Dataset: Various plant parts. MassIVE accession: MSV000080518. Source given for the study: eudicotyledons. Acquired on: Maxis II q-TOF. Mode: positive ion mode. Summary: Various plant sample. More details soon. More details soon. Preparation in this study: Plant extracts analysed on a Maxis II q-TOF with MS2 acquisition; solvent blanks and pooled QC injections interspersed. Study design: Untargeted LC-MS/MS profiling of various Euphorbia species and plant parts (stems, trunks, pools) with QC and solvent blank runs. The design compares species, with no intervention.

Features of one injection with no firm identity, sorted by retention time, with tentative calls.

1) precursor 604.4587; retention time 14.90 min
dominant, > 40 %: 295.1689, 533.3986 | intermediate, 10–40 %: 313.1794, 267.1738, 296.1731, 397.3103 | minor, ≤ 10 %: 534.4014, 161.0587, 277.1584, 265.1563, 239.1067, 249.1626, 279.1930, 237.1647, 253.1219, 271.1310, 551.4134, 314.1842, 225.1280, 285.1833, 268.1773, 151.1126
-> Ion formula probably C36H62NO6+.
Annotated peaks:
  161.0587 = C10H9O2+
  237.1647 = C18H21+
  239.1067 = C16H15O2+
  249.1626 = C19H21+
  253.1219 = C17H17O2+
  267.1738 = C19H23O+
  277.1584 = C20H21O+
  295.1689 = C20H23O2+
  313.1794 = C20H25O3+
  397.3103 = C27H41O2+
  533.3986 = C36H53O3+ (loss of H9NO3)

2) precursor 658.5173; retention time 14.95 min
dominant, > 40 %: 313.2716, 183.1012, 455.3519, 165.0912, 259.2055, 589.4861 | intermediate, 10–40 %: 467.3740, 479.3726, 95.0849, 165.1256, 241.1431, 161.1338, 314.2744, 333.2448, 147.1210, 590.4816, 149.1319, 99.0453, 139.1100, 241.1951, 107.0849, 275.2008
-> Small ions: 107.0849 C8H11+, 95.0849 C7H11+. No confident formula. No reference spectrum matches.

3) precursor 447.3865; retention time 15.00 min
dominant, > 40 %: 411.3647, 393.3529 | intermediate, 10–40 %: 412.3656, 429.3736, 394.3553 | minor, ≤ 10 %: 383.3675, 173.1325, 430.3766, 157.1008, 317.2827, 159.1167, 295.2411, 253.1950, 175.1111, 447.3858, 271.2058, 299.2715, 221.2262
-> Likely formula C29H50O3 ([M+H]+, ion C29H51O3+).
